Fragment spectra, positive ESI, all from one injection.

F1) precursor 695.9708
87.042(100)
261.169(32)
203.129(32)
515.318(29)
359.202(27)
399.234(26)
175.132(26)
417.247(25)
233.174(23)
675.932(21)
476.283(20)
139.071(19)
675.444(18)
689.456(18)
Unknown. Elutes at 8.2 min.

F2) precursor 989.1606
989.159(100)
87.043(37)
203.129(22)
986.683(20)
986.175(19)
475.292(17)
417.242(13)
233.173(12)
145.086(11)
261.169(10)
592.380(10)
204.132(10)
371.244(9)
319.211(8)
By mass alone: 145.086 C7H13O3+. Elutes at 9.6 min.

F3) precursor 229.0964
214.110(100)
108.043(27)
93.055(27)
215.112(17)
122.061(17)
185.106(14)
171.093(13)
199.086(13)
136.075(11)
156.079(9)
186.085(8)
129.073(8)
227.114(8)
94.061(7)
Losses from the precursor: CH2O to 199.086, CO2 to 185.106. By mass alone: 93.055 C3H9O3+. Elutes at 10.1 min.

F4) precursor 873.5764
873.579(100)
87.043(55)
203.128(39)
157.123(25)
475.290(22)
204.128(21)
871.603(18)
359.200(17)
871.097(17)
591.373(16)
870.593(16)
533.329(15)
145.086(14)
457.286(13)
By mass alone: 157.123 C9H17O2+, 145.086 C7H13O3+, 87.043 C4H7O2+. Elutes at 9.0 min.

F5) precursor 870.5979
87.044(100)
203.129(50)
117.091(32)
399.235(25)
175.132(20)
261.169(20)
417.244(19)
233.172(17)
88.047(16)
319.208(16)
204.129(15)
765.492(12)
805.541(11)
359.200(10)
By mass alone: 87.044 C4H7O2+. Elutes at 8.9 min.

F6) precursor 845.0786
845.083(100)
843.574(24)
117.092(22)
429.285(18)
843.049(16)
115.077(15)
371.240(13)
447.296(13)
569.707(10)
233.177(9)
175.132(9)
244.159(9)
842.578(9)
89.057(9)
By mass alone: 117.092 C6H13O2+. Elutes at 8.6 min.

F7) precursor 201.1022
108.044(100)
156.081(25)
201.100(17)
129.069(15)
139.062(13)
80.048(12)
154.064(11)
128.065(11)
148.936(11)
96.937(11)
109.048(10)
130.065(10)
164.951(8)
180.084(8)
[M+H]+ of C12H12N2O; best candidate, uncertain: 4,4`-Oxydianiline, Nc1ccc(Oc2ccc(N)cc2)cc1. Likely class: Benzene and substituted derivatives. Elutes at 10.1 min.
Possible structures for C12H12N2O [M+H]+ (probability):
  4,4`-Oxydianiline, Nc1ccc(Oc2ccc(N)cc2)cc1: 0.58
  none of these: 0.42
Peaks:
  108.044 C6H6NO+ (C6H7N lost)
  130.065 C9H8N+ (C3H5NO lost)
  154.064 C11H8N+ (CH5NO lost)
  156.081 C11H10N+ (CH3NO lost)
  201.100 C12H13N2O+ precursor

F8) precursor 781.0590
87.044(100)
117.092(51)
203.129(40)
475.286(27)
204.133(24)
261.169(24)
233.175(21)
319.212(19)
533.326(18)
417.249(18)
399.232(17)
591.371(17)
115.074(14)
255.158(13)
By mass alone: 117.092 C6H13O2+, 87.044 C4H7O2+. Elutes at 8.6 min.

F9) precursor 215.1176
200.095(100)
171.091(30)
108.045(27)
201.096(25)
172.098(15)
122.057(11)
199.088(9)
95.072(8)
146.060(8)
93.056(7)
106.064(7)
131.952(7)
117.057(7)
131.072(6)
Likely formula C13H14N2O ([M+H]+, ion C13H15N2O+). Elutes at 10.2 min.
Peaks:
  108.045 C6H6NO+
  146.060 C9H8NO+ (C4H7N lost)
  171.091 C11H11N2+ (C2H4O lost)
  200.095 C12H12N2O+•

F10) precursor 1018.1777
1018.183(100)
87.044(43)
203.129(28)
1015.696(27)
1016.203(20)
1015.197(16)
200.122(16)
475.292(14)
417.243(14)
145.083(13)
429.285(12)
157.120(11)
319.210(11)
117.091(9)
By mass alone: 117.091 C6H13O2+, 87.044 C4H7O2+. Elutes at 9.7 min.

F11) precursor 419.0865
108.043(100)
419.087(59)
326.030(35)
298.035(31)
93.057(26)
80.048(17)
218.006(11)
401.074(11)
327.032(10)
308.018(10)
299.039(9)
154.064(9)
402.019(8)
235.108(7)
Ranked ion formulas (unconfirmed): C14H19N4O9S+ 0.13. Elutes at 10.1 min.

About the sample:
MS platform: maXis
This injection: method: reverse phase C18, ESI positive, maXis Impact HD; run type: blank
Study: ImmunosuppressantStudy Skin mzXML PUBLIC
